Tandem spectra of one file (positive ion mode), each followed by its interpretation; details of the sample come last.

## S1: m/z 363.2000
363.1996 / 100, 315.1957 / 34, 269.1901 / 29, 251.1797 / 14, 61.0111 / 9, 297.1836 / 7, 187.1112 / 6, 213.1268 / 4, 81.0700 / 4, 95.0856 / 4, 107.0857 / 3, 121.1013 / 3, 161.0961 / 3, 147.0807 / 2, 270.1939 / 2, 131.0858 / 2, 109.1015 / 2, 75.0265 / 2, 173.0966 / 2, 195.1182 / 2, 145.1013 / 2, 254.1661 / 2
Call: By mass alone: 145.1013 C11H13+, 131.0858 C10H11+, 121.1013 C9H13+, 109.1015 C8H13+, 107.0857 C8H11+, 95.0856 C7H11+, 81.0700 C6H9+. Tentative formulas, best first: C21H31O3S+ 0.43. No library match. Retention 307 s.

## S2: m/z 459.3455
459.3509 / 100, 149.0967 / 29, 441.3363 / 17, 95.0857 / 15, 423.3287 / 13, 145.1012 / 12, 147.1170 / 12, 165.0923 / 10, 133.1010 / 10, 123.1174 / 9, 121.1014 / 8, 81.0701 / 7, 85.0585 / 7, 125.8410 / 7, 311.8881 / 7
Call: Mass differences fit H2O to 441.3363. Tentative formulas, best first: C29H47O4+ 0.80. Assuming C29H47O4+: main product ions: 441.3363 C29H45O3+, 149.0967 C10H13O+, 147.1170 C11H15+, 145.1012 C11H13+, 133.1010 C10H13+, 123.1174 C9H15+, 121.1014 C9H13+, 95.0857 C7H11+, 81.0701 C6H9+. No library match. Retention 314 s.

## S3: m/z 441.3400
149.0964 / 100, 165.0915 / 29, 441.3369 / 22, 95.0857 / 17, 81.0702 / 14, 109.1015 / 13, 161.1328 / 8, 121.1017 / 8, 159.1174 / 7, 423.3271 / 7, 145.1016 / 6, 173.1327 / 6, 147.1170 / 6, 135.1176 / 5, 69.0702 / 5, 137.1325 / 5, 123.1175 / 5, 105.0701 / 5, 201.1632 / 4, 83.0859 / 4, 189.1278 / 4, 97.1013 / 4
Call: Tentative formulas, best first: C26H49O3S+ 0.59. Assuming C26H49O3S+: fragments: 201.1632 C15H21+, 189.1278 C13H17O+, 173.1327 C13H17+, 165.0915 C10H13O2+, 161.1328 C12H17+, 159.1174 C12H15+, 149.0964 C10H13O+, 147.1170 C11H15+, 145.1016 C11H13+, 137.1325 C10H17+, 135.1176 C10H15+, 123.1175 C9H15+, 121.1017 C9H13+, 109.1015 C8H13+, 105.0701 C8H9+, 95.0857 C7H11+, 83.0859 C6H11+, 81.0702 C6H9+, 69.0702 C5H9+. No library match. Retention 344 s.

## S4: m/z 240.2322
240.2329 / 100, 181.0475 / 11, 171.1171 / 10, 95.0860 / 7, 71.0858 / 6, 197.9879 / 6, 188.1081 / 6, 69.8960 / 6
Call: Composition C15H30NO+; not identified further. A better scan would help confirm this. Retention 295 s.

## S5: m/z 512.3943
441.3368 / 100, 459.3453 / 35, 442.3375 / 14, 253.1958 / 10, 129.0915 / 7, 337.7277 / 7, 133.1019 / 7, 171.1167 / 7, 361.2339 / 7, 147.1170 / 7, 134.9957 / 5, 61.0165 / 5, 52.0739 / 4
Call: Likely CC(CCC(=O)OCCCCCO)C1CCC2C3C(O)CC4CC(O)CCC4(C)C3CC(O)C12C or a close isomer (C29H50O6, [M+NH4]+). Class: Steroids and steroid derivatives. (p = 0.72). Retention 340 s.
Structure candidates for C29H50O6 [M+NH4]+, most likely first: CC(CCC(=O)OCCCCCO)C1CCC2C3C(O)CC4CC(O)CCC4(C)C3CC(O)C12C 0.20; CC(C)C(CCC(C)C1CC(O)C2C3CC(O)C4(O)CC(O)CCC4(C)C3CCC12C)CC(=O)O 0.07; CC(CCC(C)(O)C(C)CC(=O)O)C1CCC2C3C(O)CC4CC(O)CCC4(C)C3CC(O)C12C 0.04; something else 0.69
Assigned peaks: 441.3368 = C29H45O3+ (H9NO3 lost); 253.1958 = C19H25+; 171.1167 = C13H15+; 147.1170 = C11H15+; 133.1019 = C10H13+; 129.0915 = C7H13O2+

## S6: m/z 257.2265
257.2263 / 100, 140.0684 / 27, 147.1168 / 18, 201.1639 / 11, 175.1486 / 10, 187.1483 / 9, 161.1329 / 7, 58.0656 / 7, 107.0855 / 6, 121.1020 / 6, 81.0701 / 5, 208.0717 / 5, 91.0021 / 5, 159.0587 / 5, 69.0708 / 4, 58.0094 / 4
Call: Tentative composition C19H29+. (p = 0.52). Retention 352 s.
Assigned peaks: 257.2263 = C19H29+ precursor; 201.1639 = C15H21+ (C4H8 lost); 187.1483 = C14H19+ (C5H10 lost); 175.1486 = C13H19+ (C6H10 lost); 161.1329 = C12H17+ (C7H12 lost); 147.1168 = C11H15+; 121.1020 = C9H13+; 107.0855 = C8H11+; 81.0701 = C6H9+; 69.0708 = C5H9+

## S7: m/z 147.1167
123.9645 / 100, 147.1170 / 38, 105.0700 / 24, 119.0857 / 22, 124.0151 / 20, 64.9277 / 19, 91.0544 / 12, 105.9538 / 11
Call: Tentative composition C11H15+. Some main peaks are unassigned, so the spectrum may be mixed. Retention 347 s.

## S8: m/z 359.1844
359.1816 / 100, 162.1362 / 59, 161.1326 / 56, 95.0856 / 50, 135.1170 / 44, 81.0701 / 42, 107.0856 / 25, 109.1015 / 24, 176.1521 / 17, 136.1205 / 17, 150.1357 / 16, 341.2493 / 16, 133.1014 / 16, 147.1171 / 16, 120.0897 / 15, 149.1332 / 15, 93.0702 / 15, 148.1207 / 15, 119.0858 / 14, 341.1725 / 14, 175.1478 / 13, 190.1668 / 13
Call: By mass alone: 161.1326 C12H17+, 149.1332 C11H17+, 147.1171 C11H15+, 135.1170 C10H15+, 133.1014 C10H13+, 119.0858 C9H11+, 109.1015 C8H13+, 107.0856 C8H11+, 95.0856 C7H11+, 93.0702 C7H9+, 81.0701 C6H9+. No confident formula. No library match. Retention 298 s.

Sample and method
Organism or sample type: Rattus norvegicus
Acquired on: Q Exactive
Preparation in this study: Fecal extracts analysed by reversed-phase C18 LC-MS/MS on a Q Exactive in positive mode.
Treatment: prebiotic diet
Material: feces
Setting: chronic disruption of rhythms
Data set: ONR Primary - Rat - fecal
Accession: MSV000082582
